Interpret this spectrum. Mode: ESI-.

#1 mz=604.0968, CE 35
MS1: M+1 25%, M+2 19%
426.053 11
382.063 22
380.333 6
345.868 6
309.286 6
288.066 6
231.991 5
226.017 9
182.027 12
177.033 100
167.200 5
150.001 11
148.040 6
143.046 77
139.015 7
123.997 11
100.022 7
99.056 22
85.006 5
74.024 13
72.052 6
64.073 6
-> No confident formula. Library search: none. Observed at 6.2 min.

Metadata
Species: Homo sapiens
MS platform: Thermo Orbitrap Fusion Lumos Tribrid
Time: day 28 after CAR T infusion
Material: bone marrow serum
Treatment: CD19 CAR T cell therapy
Clinical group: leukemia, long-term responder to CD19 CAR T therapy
Method: reversed-phase negative
This injection: outcome: Long-term responders
Project: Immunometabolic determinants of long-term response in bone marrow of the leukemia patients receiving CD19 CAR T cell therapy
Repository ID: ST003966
